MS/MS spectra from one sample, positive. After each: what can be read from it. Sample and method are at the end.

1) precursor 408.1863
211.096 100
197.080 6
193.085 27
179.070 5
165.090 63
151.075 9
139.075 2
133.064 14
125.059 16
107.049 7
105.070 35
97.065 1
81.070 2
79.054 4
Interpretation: Best ion formula, uncertain: C17H30NO10+. A better scan would help confirm this. tR 194 s.

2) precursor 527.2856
219.174 62 C15H23O+
203.180 18 C15H23+
201.164 68 C15H21+
173.133 18 C13H17+
159.117 38 C12H15+
147.117 15 C11H15+
145.101 27 C11H13+
129.055 39 C6H9O3+
119.086 13 C9H11+
107.086 14 C8H11+
105.070 12 C8H9+
95.086 15 C7H11+
85.029 100 C4H5O2+
81.070 11 C6H9+
Interpretation: Best ion formula, uncertain: C27H43O10+. This ion alone may not settle the call. tR 217 s.

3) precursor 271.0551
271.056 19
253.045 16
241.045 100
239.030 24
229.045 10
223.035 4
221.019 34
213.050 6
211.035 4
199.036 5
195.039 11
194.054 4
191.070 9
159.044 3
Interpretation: Reads as metal adduct ion. tR 201 s.

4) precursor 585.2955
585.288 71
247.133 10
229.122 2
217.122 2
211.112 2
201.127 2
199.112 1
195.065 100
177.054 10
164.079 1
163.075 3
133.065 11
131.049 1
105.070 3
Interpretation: Tentative formulas, best first: C35H41N2O6+, score 0.45. tR 207 s.

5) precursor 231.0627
231.063 67 C11H12NaO4+ (precursor)
213.127 57
213.052 33 C11H10NaO3+
203.143 9
203.068 15 C10H12NaO3+
201.128 6
199.037 100 C10H8NaO3+
198.104 14
188.120 5
187.112 7
185.132 19
170.109 8
157.101 6
143.086 4
Interpretation: Likely formula C11H12O4 ([M+Na]+, ion C11H12NaO4+). tR 210 s.

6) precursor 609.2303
609.230 100 C31H38NaO11+ (precursor)
579.218 7
363.104 3
361.089 14
345.096 3 C16H18NaO7+
317.100 1 C15H18NaO6+
259.058 2 C12H12NaO5+
217.047 13 C10H10NaO4+
195.065 5 C10H11O4+
181.050 3 C9H9O4+
175.149 2 C13H19+
173.057 7 C9H10NaO2+
172.050 1 C9H9NaO2+•
159.117 1 C12H15+
Interpretation: Likely formula C31H38O11 ([M+Na]+, ion C31H38NaO11+). tR 217 s.

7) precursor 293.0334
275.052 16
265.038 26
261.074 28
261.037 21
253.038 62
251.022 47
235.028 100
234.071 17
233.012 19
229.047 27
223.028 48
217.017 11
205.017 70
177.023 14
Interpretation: Neutral losses: C2H2O to 251.022, C2H4O2 to 233.012. tR 203 s.

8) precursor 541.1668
541.167 100 C26H30NaO11+ (precursor)
467.155 5 C22H27O11+
415.174 5
385.162 19 C20H26NaO6+
361.090 9 C16H18NaO8+
293.112 22
263.102 15
217.047 12 C10H10NaO4+
215.143 6 C15H19O+
213.127 6 C15H17O+
173.058 6 C9H10NaO2+
104.993 8
99.016 5
85.029 5 C4H5O2+
Interpretation: Best ion formula, uncertain: C26H30NaO11+. A better scan would help confirm this. tR 208 s.

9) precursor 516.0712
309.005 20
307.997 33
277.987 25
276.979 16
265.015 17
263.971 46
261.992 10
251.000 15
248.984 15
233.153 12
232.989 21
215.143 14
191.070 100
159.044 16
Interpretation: Reads as metal adduct ion. tR 199 s.

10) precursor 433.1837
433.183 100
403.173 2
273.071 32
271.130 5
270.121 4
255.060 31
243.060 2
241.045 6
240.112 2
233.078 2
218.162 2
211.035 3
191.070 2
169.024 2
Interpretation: Composition C21H30NaO8+; not identified further. This ion alone may not settle the call. tR 202 s.

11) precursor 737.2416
737.242 100 C36H42NaO15+ (precursor)
707.234 7 C35H40NaO14+
485.144 3
409.448 3
393.221 3 C29H29O+
361.088 13
345.092 3 C25H13O2+
289.069 3 C13H14NaO6+
217.908 2
217.047 20 C10H10NaO4+
195.064 2
181.050 9 C9H9O4+
173.058 4 C9H10NaO2+
166.890 3
Interpretation: Likely formula C36H42O15 ([M+Na]+, ion C36H42NaO15+). tR 213 s.

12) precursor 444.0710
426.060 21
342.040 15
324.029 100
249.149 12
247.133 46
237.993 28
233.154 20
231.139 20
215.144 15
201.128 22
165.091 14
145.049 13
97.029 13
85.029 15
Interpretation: Reads as calcium adduct ion (CaC14H25O11Cl+). tR 197 s.

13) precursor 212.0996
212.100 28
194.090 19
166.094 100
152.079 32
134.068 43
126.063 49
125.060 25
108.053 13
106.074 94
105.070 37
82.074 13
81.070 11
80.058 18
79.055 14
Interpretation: Composition C11H15O4+; not identified further. The selected precursor is its M+1 isotope peak. tR 211 s.

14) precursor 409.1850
409.181 32 C21H29O8+ (precursor)
249.149 27 C15H21O3+
231.138 41 C15H19O2+
215.143 28 C15H19O+
213.127 32
212.100 91
211.096 56 C11H15O4+
201.127 24 C14H17O+
194.090 22
189.127 100 C13H17O+
166.094 38
165.091 32 C10H13O2+
105.070 27 C8H9+
97.029 34 C5H5O2+
Interpretation: Composition C21H29O8+; not identified further. A better scan would help confirm this. tR 200 s.

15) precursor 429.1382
429.136 86 C17H26NaO11+ (precursor)
411.126 23 C17H24NaO10+
251.089 5 C11H16NaO5+
217.047 5 C10H10NaO4+
195.065 100 C10H11O4+
177.055 8 C10H9O3+
173.045 3
163.075 57 C10H11O2+
135.080 3
133.065 13 C9H9O+
119.086 4
105.070 4
97.029 3
91.055 2
Interpretation: Likely formula C17H26O11 ([M+Na]+, ion C17H26NaO11+). A better scan would help confirm this. tR 193 s.
Chance of each structure for C17H26O11 [M+Na]+: Ipolamiide, COC(=O)C1=COC(OC2OC(CO)C(O)C(O)C2O)C2C(C)(O)CCC12O: 0.11 | Shanzhiside methyl ester, COC(=O)C1=COC(OC2OC(CO)C(O)C(O)C2O)C2C1C(O)CC2(C)O: 0.03 | COC(=O)C1=COC(OC2OC(CO)C(O)C(O)C2O)C2C(C)C(O)CC12O: 0.03 | other: 0.83

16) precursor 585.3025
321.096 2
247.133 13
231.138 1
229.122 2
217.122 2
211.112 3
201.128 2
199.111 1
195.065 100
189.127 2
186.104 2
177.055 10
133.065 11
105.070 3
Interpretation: Tentative formulas, best first: C26H50O12P+, score 0.67; C31H46NaO9+, score 0.21. Top candidate: [M+H]+ of C26H49O12P. If C26H50O12P+: fragment formulas: 247.133 C15H19O3+, 195.065 C10H11O4+, 177.055 C10H9O3+, 133.065 C9H9O+. tR 208 s.

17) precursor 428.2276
249.148 80 C15H21O3+
231.138 59 C15H19O2+
219.138 2
213.127 100 C15H17O+
201.127 10 C14H17O+
198.104 13 C14H14O+•
195.117 2
185.132 10 C14H17+
171.117 4 C13H15+
170.109 3
157.101 5 C12H13+
143.085 3
85.029 1
Interpretation: [M+NH4]+ of C21H30O8; a weak lead is Pteroside D, Cc1cc2c(c(C)c1CCOC1OC(CO)C(O)C(O)C1O)C(=O)C(C)(C)C2O or something close to it. tR 198 s.
Chance of each structure for C21H30O8 [M+NH4]+: Pteroside D, Cc1cc2c(c(C)c1CCOC1OC(CO)C(O)C(O)C1O)C(=O)C(C)(C)C2O: 0.31 | Pteroside A, Cc1cc2c(c(C)c1CCOC1OC(CO)C(O)C(O)C1O)C(=O)C(C)(CO)C2: 0.24 | Cc1cc2c(c(CO)c1CCOC1OC(CO)C(O)C(O)C1O)C(=O)C(C)C2C: 0.04 | other: 0.41

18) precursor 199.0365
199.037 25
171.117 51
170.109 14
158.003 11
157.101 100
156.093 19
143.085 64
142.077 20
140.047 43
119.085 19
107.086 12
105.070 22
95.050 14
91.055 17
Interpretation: Best ion formula, uncertain: C10H8NaO3+. May be an in-source fragment. Some main peaks are unassigned, so the spectrum may be mixed. tR 205 s.

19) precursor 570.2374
251.128 3
249.112 100 C14H17O4+
233.117 2
219.101 34 C13H15O3+
211.096 31 C11H15O4+
193.086 8 C11H13O3+
189.091 6 C12H13O2+
187.075 4 C12H11O2+
165.091 13 C10H13O2+
159.080 4 C11H11O+
133.065 2
131.085 2
125.060 2
105.070 5 C8H9+
Interpretation: Likely formula C23H36O15 ([M+NH4]+, ion C23H40NO15+). Class: Prenol lipids. A better scan would help confirm this. tR 196 s.

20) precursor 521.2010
521.199 100 C24H34NaO11+ (precursor)
477.209 49 C23H34NaO9+
459.201 4 C23H32NaO8+
435.198 13
273.146 5 C15H22NaO3+
220.178 3
219.175 3 C15H23O+
202.167 6
201.164 3 C15H21+
195.066 2 C10H11O4+
177.055 4 C10H9O3+
159.117 4 C12H15+
146.105 3
145.102 4 C11H13+
Interpretation: Best ion formula, uncertain: C24H34NaO11+. A better scan would help confirm this. tR 216 s.

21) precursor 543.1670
543.168 100 C22H32NaO14+ (precursor)
411.128 7 C19H23O10+
253.045 8
235.169 7 C15H23O2+
231.063 3 C11H12NaO4+
217.159 12 C15H21O+
199.148 8 C15H19+
189.163 4 C14H21+
173.133 5 C13H17+
159.117 4 C12H15+
145.102 3 C11H13+
133.101 4 C10H13+
129.055 6 C6H9O3+
85.029 17 C4H5O2+
Interpretation: Likely formula C22H32O14 ([M+Na]+, ion C22H32NaO14+). This ion alone may not settle the call. tR 198 s.

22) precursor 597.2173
417.154 22 C22H25O8+
399.145 3
387.143 3
263.091 20 C14H15O5+
233.081 100 C13H13O4+
221.081 3
218.058 3
187.075 4
181.049 24 C9H9O4+
167.070 24 C9H11O3+
159.081 3
127.039 5 C6H7O3+
107.050 5 C7H7O+
85.029 3
Interpretation: [M+H]+ of C28H36O14; a weak lead is COc1cc(C(=O)C2COC(c3cc(OC)c(OC4OC(CO)C(O)C(O)C4O)c(OC)c3)C2CO)cc(OC)c1O or something close to it. tR 208 s.

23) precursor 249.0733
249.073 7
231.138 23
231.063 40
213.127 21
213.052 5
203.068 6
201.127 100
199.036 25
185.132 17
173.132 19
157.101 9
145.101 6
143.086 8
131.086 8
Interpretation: Best ion formula, uncertain: C11H14NaO5+. A better scan would help confirm this. Some main peaks are unassigned, so the spectrum may be mixed. tR 219 s.

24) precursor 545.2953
237.185 67 C15H25O2+
219.174 51 C15H23O+
201.164 37 C15H21+
173.133 23 C13H17+
161.133 12 C12H17+
159.117 22 C12H15+
147.065 16 C6H11O4+
145.101 14 C11H13+
129.055 40 C6H9O3+
119.086 13 C9H11+
111.081 40 C7H11O+
107.086 13 C8H11+
85.029 100 C4H5O2+
83.050 13 C5H7O+
Interpretation: Best ion formula, uncertain: C27H45O11+. tR 207 s.

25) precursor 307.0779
307.079 30 C13H16NaO7+ (precursor)
275.052 100 C12H12NaO6+
249.074 1
231.137 1
231.063 6 C11H12NaO4+
229.121 2
219.138 2
199.111 2
199.036 1
191.070 2
80.948 12
Interpretation: Likely formula C13H16O7 ([M+Na]+, ion C13H16NaO7+). tR 201 s.

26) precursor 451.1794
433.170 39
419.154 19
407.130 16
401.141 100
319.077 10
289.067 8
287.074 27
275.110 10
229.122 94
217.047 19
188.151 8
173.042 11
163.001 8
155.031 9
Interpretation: Neutral losses: H2O to 433.170, CH4O to 419.154. tR 191 s.

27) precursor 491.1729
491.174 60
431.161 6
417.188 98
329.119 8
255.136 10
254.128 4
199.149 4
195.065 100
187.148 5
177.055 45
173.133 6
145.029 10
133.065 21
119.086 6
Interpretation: Fragments with one fitting formula: 173.133 C13H17+, 119.086 C9H11+. tR 219 s.

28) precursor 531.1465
531.146 100 C24H28NaO12+ (precursor)
501.138 2 C23H26NaO11+
500.128 3 C23H25NaO11+•
361.089 15 C16H18NaO8+
345.094 3
266.147 6
265.143 3 C15H21O4+
259.058 5 C12H12NaO5+
248.136 2
230.126 3
229.122 3
217.047 18 C10H10NaO4+
173.057 6 C9H10NaO2+
172.050 2 C9H9NaO2+•
Interpretation: Best ion formula, uncertain: C24H28NaO12+. A better scan would help confirm this. tR 191 s.

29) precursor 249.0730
249.075 19 C11H14NaO5+ (precursor)
231.138 20
231.099 22
231.063 100 C11H12NaO4+
213.127 26
204.078 28
199.036 59
189.091 27
187.075 51
161.096 23
159.080 70
157.065 16 C11H9O+
131.086 41 C10H11+
129.070 24 C10H9+
Interpretation: [M+Na]+ of C11H14O5; best candidate, uncertain: Genipin, COC(=O)C1=COC(O)C2C(CO)=CCC12. Class: Prenol lipids. A better scan would help confirm this. tR 192 s.
Chance of each structure for C11H14O5 [M+Na]+: Genipin, COC(=O)C1=COC(O)C2C(CO)=CCC12: 0.54 | COC(=O)C1=C2CCC(C)=C2C(O)OC1O: 0.06 | other: 0.40

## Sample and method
Sample origin: Stachytarpheta cayennensis
Mass spectrometer: Q Exactive
Method: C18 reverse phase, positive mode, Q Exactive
Latitude and longitude as deposited: 21.63 N, 158.04 W
Extract: methanol-water (4:1)
Material: plant
Study: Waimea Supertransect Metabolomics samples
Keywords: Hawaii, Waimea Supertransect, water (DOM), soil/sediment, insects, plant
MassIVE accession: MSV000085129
